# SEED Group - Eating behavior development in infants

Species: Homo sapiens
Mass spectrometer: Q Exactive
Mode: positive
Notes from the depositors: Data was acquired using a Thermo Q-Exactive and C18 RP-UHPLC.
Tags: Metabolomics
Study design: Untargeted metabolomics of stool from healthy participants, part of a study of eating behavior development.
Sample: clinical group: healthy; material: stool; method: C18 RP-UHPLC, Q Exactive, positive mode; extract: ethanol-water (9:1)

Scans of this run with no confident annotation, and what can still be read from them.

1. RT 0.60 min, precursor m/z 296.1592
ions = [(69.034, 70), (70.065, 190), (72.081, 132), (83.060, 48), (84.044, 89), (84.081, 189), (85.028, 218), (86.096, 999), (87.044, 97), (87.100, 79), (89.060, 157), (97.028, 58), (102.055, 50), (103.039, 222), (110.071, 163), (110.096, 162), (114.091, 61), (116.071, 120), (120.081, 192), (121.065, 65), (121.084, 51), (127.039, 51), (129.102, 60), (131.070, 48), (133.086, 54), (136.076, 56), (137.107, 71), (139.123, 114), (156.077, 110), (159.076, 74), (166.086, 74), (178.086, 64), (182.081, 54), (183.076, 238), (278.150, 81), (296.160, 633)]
Tentative composition C14H22N3O4+.
Fragment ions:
- 296.160 C14H22N3O4+ precursor
- 278.150 C14H20N3O3+ (H2O lost)
- 183.076 C8H11N2O3+
- 182.081 C9H12NO3+
- 178.086 C10H12NO2+
- 166.086 C9H12NO2+
- 159.076 C6H11N2O3+
- 156.077 C6H10N3O2+
- 139.123 C8H15N2+
- 137.107 C8H13N2+
- 136.076 C8H10NO+
- 131.070 C6H11O3+
- 129.102 C6H13N2O+
- 127.039 C6H7O3+
- 121.065 C8H9O+
- 120.081 C8H10N+
- 116.071 C5H10NO2+
- 114.091 C6H12NO+
- 110.096 C7H12N+
- 110.071 C5H8N3+
- 103.039 C4H7O3+
- 102.055 C4H8NO2+
- 97.028 C5H5O2+
- 87.044 C4H7O2+
- 86.096 C5H12N+
- 85.028 C4H5O2+
- 84.081 C5H10N+
- 84.044 C4H6NO+
- 83.060 C4H7N2+
- 72.081 C4H10N+
- 70.065 C4H8N+
- 69.034 C4H5O+

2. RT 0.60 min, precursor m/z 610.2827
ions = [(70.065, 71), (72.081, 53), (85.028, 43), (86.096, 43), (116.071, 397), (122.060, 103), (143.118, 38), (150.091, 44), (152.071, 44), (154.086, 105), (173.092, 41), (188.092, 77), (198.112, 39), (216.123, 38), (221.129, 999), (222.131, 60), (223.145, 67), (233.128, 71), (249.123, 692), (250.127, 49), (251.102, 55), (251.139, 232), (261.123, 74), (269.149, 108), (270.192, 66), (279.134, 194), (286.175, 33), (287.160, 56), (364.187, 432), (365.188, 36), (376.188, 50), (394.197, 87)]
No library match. No formula scored well. Small ions: 154.086 C8H12NO2+, 116.071 C5H10NO2+, 72.081 C4H10N+, 70.065 C4H8N+.

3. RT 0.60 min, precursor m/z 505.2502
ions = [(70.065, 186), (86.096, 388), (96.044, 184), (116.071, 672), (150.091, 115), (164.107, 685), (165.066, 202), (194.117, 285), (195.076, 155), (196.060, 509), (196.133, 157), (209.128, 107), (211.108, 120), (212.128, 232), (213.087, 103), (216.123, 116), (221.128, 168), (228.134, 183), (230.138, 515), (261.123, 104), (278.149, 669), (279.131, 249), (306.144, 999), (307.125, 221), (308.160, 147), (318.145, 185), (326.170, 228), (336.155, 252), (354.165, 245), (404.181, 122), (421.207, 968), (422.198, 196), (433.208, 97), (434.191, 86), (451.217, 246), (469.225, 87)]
Tentative composition C21H37N4O10+.
Fragment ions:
- 434.191 C21H28N3O7+ (H9NO3 lost)
- 404.181 C20H26N3O6+
- 354.165 C16H24N3O6+
- 326.170 C15H24N3O5+
- 318.145 C18H22O5+•
- 308.160 C15H22N3O4+
- 307.125 C10H19N4O7+
- 278.149 C14H20N3O3+
- 261.123 C14H17N2O3+
- 230.138 C11H20NO4+
- 228.134 C10H18N3O3+
- 221.128 C12H17N2O2+
- 216.123 C10H18NO4+
- 213.087 C9H13N2O4+
- 212.128 C11H18NO3+
- 211.108 C10H15N2O3+
- 209.128 C11H17N2O2+
- 196.133 C11H18NO2+
- 196.060 C9H10NO4+
- 195.076 C9H11N2O3+
- 194.117 C11H16NO2+
- 165.066 C8H9N2O2+
- 164.107 C10H14NO+
- 150.091 C9H12NO+
- 116.071 C5H10NO2+
- 96.044 C5H6NO+
- 86.096 C5H12N+
- 70.065 C4H8N+

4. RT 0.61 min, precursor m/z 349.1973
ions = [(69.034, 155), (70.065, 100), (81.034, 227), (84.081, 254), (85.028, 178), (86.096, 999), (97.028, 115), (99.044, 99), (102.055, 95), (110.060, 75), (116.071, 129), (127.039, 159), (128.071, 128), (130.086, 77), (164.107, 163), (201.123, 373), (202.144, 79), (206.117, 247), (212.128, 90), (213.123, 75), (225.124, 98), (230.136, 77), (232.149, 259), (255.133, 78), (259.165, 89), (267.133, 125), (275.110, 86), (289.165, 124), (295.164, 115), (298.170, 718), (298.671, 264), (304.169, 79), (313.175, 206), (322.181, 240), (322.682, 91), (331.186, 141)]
Ion C15H29N2O7+, likely [M+H]+ of C15H28N2O7; structure open. A better scan would help confirm this.
Fragment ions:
- 331.186 C15H27N2O6+ (H2O lost)
- 313.175 C15H25N2O5+ (2 H2O lost)
- 295.164 C15H23N2O4+ (3 H2O lost)
- 289.165 C14H25O6+ (CH4N2O lost)
- 267.133 C13H19N2O4+ (C2H10O3 lost)
- 259.165 C12H23N2O4+ (C3H6O3 lost)
- 255.133 C12H19N2O4+ (C3H10O3 lost)
- 213.123 C10H17N2O3+
- 212.128 C11H18NO3+
- 206.117 C12H16NO2+
- 202.144 C10H20NO3+
- 201.123 C9H17N2O3+
- 164.107 C10H14NO+
- 130.086 C6H12NO2+
- 128.071 C6H10NO2+
- 127.039 C6H7O3+
- 116.071 C5H10NO2+
- 110.060 C6H8NO+
- 102.055 C4H8NO2+
- 99.044 C5H7O2+
- 97.028 C5H5O2+
- 86.096 C5H12N+
- 85.028 C4H5O2+
- 84.081 C5H10N+
- 81.034 C5H5O+
- 70.065 C4H8N+
- 69.034 C4H5O+

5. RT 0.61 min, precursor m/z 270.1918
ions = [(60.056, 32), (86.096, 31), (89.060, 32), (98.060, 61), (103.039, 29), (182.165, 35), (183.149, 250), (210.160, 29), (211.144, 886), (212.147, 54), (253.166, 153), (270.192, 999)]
Tentatively cyclo(L-Leu-Arg), CC(C)CC1NC(=O)C(CCCNC(=N)N)NC1=O or a related isomer (C12H23N5O2, [M+H]+). Likely class: Carboxylic acids and derivatives.
Fragment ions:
- 270.192 C12H24N5O2+ precursor
- 253.166 C12H21N4O2+ (NH3 lost)
- 211.144 C11H19N2O2+ (CH5N3 lost)
- 183.149 C10H19N2O+ (C2H5N3O lost)
- 98.060 C5H8NO+
Structure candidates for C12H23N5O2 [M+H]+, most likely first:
- cyclo(L-Leu-Arg), CC(C)CC1NC(=O)C(CCCNC(=N)N)NC1=O, p=0.36
- CCC(C)C1NC(=O)C(CCCNC(=N)N)NC1=O (in silico), p=0.08
- none of these, p=0.56

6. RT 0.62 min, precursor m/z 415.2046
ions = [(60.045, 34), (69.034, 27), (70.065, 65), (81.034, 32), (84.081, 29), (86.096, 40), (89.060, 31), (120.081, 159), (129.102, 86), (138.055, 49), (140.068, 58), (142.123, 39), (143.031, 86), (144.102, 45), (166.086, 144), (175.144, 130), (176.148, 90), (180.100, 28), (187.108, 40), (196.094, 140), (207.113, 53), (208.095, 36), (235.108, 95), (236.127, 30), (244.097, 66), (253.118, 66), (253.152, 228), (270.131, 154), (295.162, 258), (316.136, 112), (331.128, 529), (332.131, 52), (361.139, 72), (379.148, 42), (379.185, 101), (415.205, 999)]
Ion C17H32N2NaO8+, likely [M+Na]+ of C17H32N2O8; structure open.
Fragment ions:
- 415.205 C17H32N2NaO8+ precursor
- 316.136 C12H23NNaO7+ (C5H9NO lost)
- 295.162 C13H24N2NaO4+
- 270.131 C11H21NNaO5+
- 253.152 C11H22N2NaO3+
- 244.097 C14H14NO3+
- 236.127 C11H19NNaO3+
- 208.095 C9H15NNaO3+
- 207.113 C11H15N2O2+
- 196.094 C8H15NNaO3+
- 187.108 C8H15N2O3+
- 180.100 C8H15NNaO2+
- 175.144 C8H19N2O2+
- 166.086 C9H12NO2+
- 144.102 C7H14NO2+
- 143.031 C4H8NaO4+
- 142.123 C8H16NO+
- 140.068 C5H11NNaO2+
- 138.055 C7H8NO2+
- 129.102 C6H13N2O+
- 120.081 C8H10N+
- 89.060 C4H9O2+
- 86.096 C5H12N+
- 84.081 C5H10N+
- 81.034 C5H5O+
- 70.065 C4H8N+
- 69.034 C4H5O+
- 60.045 C2H6NO+

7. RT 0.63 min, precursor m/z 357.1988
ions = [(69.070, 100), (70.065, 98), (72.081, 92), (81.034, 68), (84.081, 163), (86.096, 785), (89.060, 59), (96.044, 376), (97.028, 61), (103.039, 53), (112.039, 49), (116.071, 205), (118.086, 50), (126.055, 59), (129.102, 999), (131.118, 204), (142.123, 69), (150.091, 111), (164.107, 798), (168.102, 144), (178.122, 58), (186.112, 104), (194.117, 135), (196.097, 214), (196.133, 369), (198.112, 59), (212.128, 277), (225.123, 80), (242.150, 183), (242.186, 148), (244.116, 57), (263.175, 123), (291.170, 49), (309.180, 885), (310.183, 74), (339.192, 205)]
Tentative composition C15H30N2NaO6+. This ion alone may not settle the call.
Fragment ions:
- 309.180 C14H26N2NaO4+ (CH4O2 lost)
- 263.175 C15H23N2O2+ (H7NaO4 lost)
- 244.116 C9H19NNaO5+
- 212.128 C11H18NO3+
- 198.112 C10H16NO3+
- 196.133 C11H18NO2+
- 196.097 C10H14NO3+
- 194.117 C11H16NO2+
- 186.112 C9H16NO3+
- 178.122 C11H16NO+
- 168.102 C9H14NO2+
- 164.107 C10H14NO+
- 150.091 C9H12NO+
- 142.123 C8H16NO+
- 131.118 C6H15N2O+
- 129.102 C6H13N2O+
- 126.055 C6H8NO2+
- 118.086 C5H12NO2+
- 116.071 C5H10NO2+
- 112.039 C5H6NO2+
- 103.039 C4H7O3+
- 97.028 C5H5O2+
- 96.044 C5H6NO+
- 89.060 C4H9O2+
- 86.096 C5H12N+
- 84.081 C5H10N+
- 81.034 C5H5O+
- 72.081 C4H10N+
- 70.065 C4H8N+
- 69.070 C5H9+

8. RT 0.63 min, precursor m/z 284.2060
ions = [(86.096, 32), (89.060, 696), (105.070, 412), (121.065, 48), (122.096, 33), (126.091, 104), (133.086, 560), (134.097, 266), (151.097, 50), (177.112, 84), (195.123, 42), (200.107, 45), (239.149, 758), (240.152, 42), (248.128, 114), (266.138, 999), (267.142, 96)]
The ion is C12H30NO6+. Likely class: Organooxygen compounds. A better scan would help confirm this.
Fragment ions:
- 239.149 C10H23O6+ (C2H7N lost)
- 195.123 C8H19O5+ (C4H11NO lost)
- 151.097 C6H15O4+
- 133.086 C6H13O3+
- 121.065 C8H9O+
- 105.070 C8H9+
- 89.060 C4H9O2+

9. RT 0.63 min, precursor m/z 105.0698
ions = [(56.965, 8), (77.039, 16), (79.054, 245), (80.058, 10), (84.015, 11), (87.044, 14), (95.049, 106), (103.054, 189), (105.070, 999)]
The ion is C8H9+.

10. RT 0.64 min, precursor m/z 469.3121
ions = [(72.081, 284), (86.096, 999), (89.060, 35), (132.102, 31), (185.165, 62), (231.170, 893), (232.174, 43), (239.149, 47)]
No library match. No formula scored well. Small ions: 86.096 C5H12N+, 72.081 C4H10N+.

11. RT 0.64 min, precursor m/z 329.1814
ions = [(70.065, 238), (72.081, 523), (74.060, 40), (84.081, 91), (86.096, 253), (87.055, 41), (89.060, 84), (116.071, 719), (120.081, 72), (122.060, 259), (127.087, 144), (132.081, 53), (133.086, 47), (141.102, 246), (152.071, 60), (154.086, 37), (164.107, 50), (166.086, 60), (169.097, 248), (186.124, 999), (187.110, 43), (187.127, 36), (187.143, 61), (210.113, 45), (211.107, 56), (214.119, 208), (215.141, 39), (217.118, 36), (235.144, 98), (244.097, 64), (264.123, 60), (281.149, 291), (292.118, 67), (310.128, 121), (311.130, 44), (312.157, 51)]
Tentatively Asn-Val-Pro, CC(C)C(NC(=O)C(N)CC(N)=O)C(=O)N1CCCC1C(=O)O or a related isomer (C14H24N4O5, [M+H]+). Likely class: Carboxylic acids and derivatives.
Fragment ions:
- 312.157 C14H22N3O5+ (NH3 lost)
- 235.144 C13H19N2O2+ (CH6N2O3 lost)
- 214.119 C9H16N3O3+
- 211.107 C10H15N2O3+
- 210.113 C11H16NO3+
- 186.124 C8H16N3O2+
- 169.097 C8H13N2O2+
- 166.086 C9H12NO2+
- 164.107 C10H14NO+
- 152.071 C8H10NO2+
- 141.102 C7H13N2O+
- 133.086 C6H13O3+
- 132.081 C9H10N+
- 127.087 C6H11N2O+
- 122.060 C7H8NO+
- 120.081 C8H10N+
- 116.071 C5H10NO2+
- 89.060 C4H9O2+
- 87.055 C3H7N2O+
- 86.096 C5H12N+
- 84.081 C5H10N+
- 72.081 C4H10N+
- 70.065 C4H8N+
Structure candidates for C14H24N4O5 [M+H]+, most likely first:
- Asn-Val-Pro, CC(C)C(NC(=O)C(N)CC(N)=O)C(=O)N1CCCC1C(=O)O, p=0.41
- none of these, p=0.59

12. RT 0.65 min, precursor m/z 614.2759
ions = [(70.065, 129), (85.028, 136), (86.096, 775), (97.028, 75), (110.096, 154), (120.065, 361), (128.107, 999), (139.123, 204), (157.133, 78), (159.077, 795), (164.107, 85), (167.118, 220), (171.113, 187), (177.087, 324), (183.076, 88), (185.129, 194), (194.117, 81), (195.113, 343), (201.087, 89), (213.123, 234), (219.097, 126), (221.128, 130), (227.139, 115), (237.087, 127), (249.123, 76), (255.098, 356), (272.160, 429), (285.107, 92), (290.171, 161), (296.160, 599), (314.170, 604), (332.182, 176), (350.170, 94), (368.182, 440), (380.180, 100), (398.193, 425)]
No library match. Ranked ion formulas (unconfirmed): C24H44N3O15+ 0.11. Precursor loses C12H20O10 to 290.171. Small ions: 171.113 C8H15N2O2+, 159.077 C6H11N2O3+, 139.123 C8H15N2+, 120.065 C4H10NO3+, 110.096 C7H12N+, 86.096 C5H12N+, 85.028 C4H5O2+, 70.065 C4H8N+.

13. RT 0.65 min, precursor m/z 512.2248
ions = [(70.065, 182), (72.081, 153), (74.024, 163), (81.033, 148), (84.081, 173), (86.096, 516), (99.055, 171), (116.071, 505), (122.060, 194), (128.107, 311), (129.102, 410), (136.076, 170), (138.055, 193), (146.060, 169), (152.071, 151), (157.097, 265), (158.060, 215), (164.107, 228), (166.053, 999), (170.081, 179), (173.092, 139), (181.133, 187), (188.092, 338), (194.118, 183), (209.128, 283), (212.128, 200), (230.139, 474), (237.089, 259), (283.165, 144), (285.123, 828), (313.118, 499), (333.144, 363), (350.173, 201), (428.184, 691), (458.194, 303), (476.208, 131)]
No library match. No formula scored well. Precursor loses 3 H2O to 458.194, C6H10O5 to 350.173. Small ions: 173.092 C7H13N2O3+, 157.097 C7H13N2O2+, 152.071 C8H10NO2+, 136.076 C8H10NO+, 128.107 C7H14NO+, 116.071 C5H10NO2+, 99.055 C4H7N2O+, 86.096 C5H12N+, 84.081 C5H10N+, 81.033 C5H5O+, 74.024 C2H4NO2+, 72.081 C4H10N+, 70.065 C4H8N+.

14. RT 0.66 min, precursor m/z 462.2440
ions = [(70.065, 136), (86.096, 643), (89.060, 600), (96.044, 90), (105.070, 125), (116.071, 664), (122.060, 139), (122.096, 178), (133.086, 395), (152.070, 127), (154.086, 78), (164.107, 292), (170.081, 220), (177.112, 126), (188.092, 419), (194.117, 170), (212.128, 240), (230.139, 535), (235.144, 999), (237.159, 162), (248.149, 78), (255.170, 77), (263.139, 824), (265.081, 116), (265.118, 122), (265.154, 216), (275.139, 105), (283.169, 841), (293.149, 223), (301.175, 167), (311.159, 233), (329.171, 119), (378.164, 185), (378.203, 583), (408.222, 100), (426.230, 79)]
Ion C20H36N3O9+, likely [M+H]+ of C20H35N3O9; structure open.
Fragment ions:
- 408.222 C18H34NO9+ (C2H2N2 lost)
- 378.203 C19H28N3O5+ (CH8O4 lost)
- 378.164 C18H24N3O6+ (C2H12O3 lost)
- 329.171 C15H25N2O6+
- 311.159 C15H23N2O5+
- 301.175 C14H25N2O5+
- 283.169 C19H23O2+
- 265.154 C14H21N2O3+
- 255.170 C13H23N2O3+
- 248.149 C11H22NO5+
- 237.159 C13H21N2O2+
- 235.144 C13H19N2O2+
- 230.139 C11H20NO4+
- 212.128 C11H18NO3+
- 194.117 C11H16NO2+
- 188.092 C8H14NO4+
- 177.112 C8H17O4+
- 170.081 C8H12NO3+
- 164.107 C10H14NO+
- 154.086 C8H12NO2+
- 152.070 C8H10NO2+
- 133.086 C6H13O3+
- 122.096 C8H12N+
- 122.060 C7H8NO+
- 116.071 C5H10NO2+
- 105.070 C8H9+
- 96.044 C5H6NO+
- 89.060 C4H9O2+
- 86.096 C5H12N+
- 70.065 C4H8N+
Structure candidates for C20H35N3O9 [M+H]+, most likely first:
- CC(C)CC(NC(=O)C(C)NCC(=O)C(O)C(O)C(O)CO)C(=O)N1CCCC1C(=O)O (in silico), p=0.07
- CCC(C)C(NC(=O)C(C)NCC(=O)C(O)C(O)C(O)CO)C(=O)N1CCCC1C(=O)O (in silico), p=0.05
- none of these, p=0.88

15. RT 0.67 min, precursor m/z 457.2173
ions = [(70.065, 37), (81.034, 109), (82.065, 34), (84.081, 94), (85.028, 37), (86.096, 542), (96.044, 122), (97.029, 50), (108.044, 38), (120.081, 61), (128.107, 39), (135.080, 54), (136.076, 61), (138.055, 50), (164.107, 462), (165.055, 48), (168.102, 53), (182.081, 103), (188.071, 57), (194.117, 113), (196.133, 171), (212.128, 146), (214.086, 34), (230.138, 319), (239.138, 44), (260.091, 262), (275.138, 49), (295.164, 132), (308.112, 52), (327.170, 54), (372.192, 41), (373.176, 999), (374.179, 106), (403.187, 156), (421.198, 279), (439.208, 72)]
Ion C21H33N2O9+, likely [M+H]+ of C21H32N2O9; structure open. Likely class: Carboxylic acids and derivatives.
Fragment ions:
- 439.208 C21H31N2O8+ (H2O lost)
- 421.198 C21H29N2O7+ (2 H2O lost)
- 403.187 C21H27N2O6+ (3 H2O lost)
- 373.176 C20H25N2O5+ (CH8O4 lost)
- 327.170 C19H23N2O3+
- 308.112 C15H18NO6+
- 295.164 C15H23N2O4+
- 275.138 C15H19N2O3+
- 239.138 C12H19N2O3+
- 230.138 C11H20NO4+
- 212.128 C11H18NO3+
- 196.133 C11H18NO2+
- 194.117 C11H16NO2+
- 188.071 C11H10NO2+
- 182.081 C9H12NO3+
- 168.102 C9H14NO2+
- 165.055 C9H9O3+
- 164.107 C10H14NO+
- 138.055 C7H8NO2+
- 136.076 C8H10NO+
- 135.080 C9H11O+
- 120.081 C8H10N+
- 97.029 C5H5O2+
- 96.044 C5H6NO+
- 86.096 C5H12N+
- 84.081 C5H10N+
- 81.034 C5H5O+
